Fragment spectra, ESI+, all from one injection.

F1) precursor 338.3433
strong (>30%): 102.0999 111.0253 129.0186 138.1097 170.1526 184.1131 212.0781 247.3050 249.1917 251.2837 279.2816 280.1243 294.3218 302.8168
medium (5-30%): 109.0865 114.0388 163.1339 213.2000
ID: Composition C22H44NO+; not identified further. A better scan would help confirm this. Some main peaks are unassigned, so the spectrum may be mixed. Elutes at 570 s.

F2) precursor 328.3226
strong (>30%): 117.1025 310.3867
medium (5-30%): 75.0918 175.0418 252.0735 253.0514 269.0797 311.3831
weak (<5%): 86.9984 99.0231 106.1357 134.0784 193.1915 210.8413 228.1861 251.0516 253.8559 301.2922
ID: Tentative composition C20H42NO2+. Some main peaks are unassigned, so the spectrum may be mixed. Elutes at 596 s.

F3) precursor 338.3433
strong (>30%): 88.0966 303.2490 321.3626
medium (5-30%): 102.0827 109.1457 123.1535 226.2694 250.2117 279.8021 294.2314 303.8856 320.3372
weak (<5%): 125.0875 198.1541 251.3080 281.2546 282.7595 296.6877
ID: Tentative composition C22H44NO+. A better scan would help confirm this. Some main peaks are unassigned, so the spectrum may be mixed. Elutes at 580 s.

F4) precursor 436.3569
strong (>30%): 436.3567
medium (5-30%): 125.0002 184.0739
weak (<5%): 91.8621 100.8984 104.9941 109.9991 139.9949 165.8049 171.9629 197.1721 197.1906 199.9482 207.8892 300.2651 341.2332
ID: Tentative composition C23H51NO4P+. Elutes at 569 s.
Structure candidates, most likely first: 0.16 2-[hydroxy(octadecoxy)phosphoryl]oxyethyl-trimethylazanium, CCCCCCCCCCCCCCCCCCOP(=O)([O-])OCC[N+](C)(C)C as [M+H]+; 0.07 CCCCCCCCCCCCCCC(CCC)OP(=O)(O)OCC[N+](C)(C)C as [M]+; 0.06 CCCCCCCCCCCCCCCCC(C)OP(=O)(O)OCC[N+](C)(C)C as [M]+; 0.05 CCCCCCCCCCCOP(=O)([O-])OCC[N+](C)(C)CCCCCCCC as [M+H]+; 0.04 CCCCCCCCCCC[N+](C)(C)CCOP(=O)([O-])OCC(CC)CCCC as [M+H]+; 0.62 other
Peaks: 125.0002 C2H6O4P+; 184.0739 C5H15NO4P+; 197.1906 C13H25O+; 436.3567 C23H51NO4P+ (precursor)

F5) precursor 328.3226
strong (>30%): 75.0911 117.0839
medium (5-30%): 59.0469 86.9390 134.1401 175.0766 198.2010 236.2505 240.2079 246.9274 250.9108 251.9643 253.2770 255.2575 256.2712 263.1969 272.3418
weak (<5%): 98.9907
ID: Tentative composition C20H42NO2+. Some main peaks are unassigned, so the spectrum may be mixed. Elutes at 585 s.

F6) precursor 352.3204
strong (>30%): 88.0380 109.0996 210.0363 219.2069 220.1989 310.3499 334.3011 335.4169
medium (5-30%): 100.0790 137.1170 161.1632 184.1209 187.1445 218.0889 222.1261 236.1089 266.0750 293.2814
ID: Composition C20H43NNaO2+; not identified further. This ion alone may not settle the call. Some main peaks are unassigned, so the spectrum may be mixed. Elutes at 586 s.

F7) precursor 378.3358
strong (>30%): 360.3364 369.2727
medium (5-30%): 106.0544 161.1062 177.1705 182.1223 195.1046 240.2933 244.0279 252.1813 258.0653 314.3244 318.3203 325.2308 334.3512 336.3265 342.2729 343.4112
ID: Composition C22H45NNaO2+; not identified further. This ion alone may not settle the call. Some main peaks are unassigned, so the spectrum may be mixed. Elutes at 581 s.

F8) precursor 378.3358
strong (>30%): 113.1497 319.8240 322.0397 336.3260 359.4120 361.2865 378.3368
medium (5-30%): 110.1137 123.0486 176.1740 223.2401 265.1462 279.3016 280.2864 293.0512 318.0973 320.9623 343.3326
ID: Tentative composition C22H45NNaO2+. This ion alone may not settle the call. Some main peaks are unassigned, so the spectrum may be mixed. Elutes at 590 s.

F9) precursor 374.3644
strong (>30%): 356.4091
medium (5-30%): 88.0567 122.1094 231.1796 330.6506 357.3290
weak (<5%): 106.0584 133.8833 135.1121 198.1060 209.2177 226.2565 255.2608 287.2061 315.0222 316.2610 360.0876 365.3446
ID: Composition C22H48NO3+; not identified further. This ion alone may not settle the call. Some main peaks are unassigned, so the spectrum may be mixed. Elutes at 598 s.

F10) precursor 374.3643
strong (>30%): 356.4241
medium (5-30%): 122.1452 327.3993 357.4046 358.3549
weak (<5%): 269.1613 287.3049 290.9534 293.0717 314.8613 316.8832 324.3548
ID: Tentative composition C22H48NO3+. This ion alone may not settle the call. Some main peaks are unassigned, so the spectrum may be mixed. Elutes at 611 s.

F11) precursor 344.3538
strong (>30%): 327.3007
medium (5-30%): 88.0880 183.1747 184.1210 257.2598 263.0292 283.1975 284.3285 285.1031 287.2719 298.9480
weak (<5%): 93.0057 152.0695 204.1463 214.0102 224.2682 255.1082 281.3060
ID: Tentative composition C21H46NO2+. Some main peaks are unassigned, so the spectrum may be mixed. Elutes at 596 s.

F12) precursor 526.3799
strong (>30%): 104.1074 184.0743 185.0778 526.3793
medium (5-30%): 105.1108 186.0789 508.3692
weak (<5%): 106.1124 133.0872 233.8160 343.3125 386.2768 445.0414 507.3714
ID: Composition C26H55NO7P+; not identified further. The selected precursor is its M+2 isotope peak. Elutes at 561 s.

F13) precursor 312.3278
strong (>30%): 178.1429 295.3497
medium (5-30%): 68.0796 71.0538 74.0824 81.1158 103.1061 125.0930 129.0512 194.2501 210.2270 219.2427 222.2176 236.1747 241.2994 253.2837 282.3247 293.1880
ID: Tentative composition C20H42NO+. A better scan would help confirm this. Some main peaks are unassigned, so the spectrum may be mixed. Elutes at 575 s.

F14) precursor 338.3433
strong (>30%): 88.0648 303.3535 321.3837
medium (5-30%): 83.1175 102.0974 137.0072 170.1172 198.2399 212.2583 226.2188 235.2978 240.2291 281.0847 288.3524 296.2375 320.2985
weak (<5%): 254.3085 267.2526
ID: Tentative composition C22H44NO+. A better scan would help confirm this. Some main peaks are unassigned, so the spectrum may be mixed. Elutes at 603 s.

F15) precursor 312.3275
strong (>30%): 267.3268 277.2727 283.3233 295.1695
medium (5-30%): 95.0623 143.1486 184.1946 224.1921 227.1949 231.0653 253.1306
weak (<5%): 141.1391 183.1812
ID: Tentative composition C20H42NO+. Some main peaks are unassigned, so the spectrum may be mixed. Elutes at 595 s.

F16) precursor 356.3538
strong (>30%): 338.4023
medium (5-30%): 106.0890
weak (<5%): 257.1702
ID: Composition C22H46NO2+; not identified further. Some main peaks are unassigned, so the spectrum may be mixed. Elutes at 568 s.

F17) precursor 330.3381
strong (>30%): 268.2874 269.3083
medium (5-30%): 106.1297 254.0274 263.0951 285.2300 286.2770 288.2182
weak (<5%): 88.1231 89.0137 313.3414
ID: Tentative composition C20H44NO2+. Some main peaks are unassigned, so the spectrum may be mixed. Elutes at 602 s.

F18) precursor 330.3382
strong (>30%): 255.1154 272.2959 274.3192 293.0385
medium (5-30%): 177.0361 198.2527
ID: Tentative composition C20H44NO2+. Some main peaks are unassigned, so the spectrum may be mixed. Elutes at 592 s.

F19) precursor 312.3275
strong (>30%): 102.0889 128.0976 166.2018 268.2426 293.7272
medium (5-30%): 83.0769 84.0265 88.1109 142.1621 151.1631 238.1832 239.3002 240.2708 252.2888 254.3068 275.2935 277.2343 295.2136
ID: Tentative composition C20H42NO+. A better scan would help confirm this. Some main peaks are unassigned, so the spectrum may be mixed. Elutes at 585 s.

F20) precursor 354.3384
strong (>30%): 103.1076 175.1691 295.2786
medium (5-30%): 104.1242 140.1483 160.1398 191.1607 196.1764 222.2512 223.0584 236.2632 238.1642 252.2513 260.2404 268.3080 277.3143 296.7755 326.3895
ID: Tentative composition C22H44NO2+. A better scan would help confirm this. Some main peaks are unassigned, so the spectrum may be mixed. Elutes at 593 s.

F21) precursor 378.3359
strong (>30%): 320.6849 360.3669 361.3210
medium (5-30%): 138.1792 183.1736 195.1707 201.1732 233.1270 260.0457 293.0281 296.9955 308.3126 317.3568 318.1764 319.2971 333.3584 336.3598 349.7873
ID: Composition C22H45NNaO2+; not identified further. This ion alone may not settle the call. Some main peaks are unassigned, so the spectrum may be mixed. Elutes at 600 s.

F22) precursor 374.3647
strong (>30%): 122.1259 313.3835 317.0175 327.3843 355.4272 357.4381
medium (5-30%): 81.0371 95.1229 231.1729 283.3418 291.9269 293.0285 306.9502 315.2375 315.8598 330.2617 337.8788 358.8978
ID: Tentative composition C22H48NO3+. A better scan would help confirm this. Some main peaks are unassigned, so the spectrum may be mixed. Elutes at 576 s.

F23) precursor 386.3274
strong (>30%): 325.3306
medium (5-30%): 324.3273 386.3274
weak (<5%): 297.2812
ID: Tentative composition C22H44NO4+. A better scan would help confirm this. Some main peaks are unassigned, so the spectrum may be mixed. Elutes at 591 s.

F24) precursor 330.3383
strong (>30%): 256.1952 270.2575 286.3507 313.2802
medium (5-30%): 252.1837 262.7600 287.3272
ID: Tentative composition C20H44NO2+. Some main peaks are unassigned, so the spectrum may be mixed. Elutes at 612 s.

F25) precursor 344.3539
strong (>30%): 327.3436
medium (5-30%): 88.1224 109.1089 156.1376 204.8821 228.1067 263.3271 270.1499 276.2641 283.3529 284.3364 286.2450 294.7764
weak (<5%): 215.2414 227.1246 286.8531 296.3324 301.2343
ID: Tentative composition C21H46NO2+. Some main peaks are unassigned, so the spectrum may be mixed. Elutes at 586 s.

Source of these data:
Source: Homo sapiens
Mass spectrometer: LTQ Orbitrap Velos
Study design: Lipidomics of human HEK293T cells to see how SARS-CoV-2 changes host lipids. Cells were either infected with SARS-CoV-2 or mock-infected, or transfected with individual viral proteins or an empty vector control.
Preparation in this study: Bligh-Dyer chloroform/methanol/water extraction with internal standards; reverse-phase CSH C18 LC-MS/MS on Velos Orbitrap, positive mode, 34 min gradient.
Strain: HEK293T
Time: 48 h
Material: cells
Treatment: viral protein NSP11 plasmid
Data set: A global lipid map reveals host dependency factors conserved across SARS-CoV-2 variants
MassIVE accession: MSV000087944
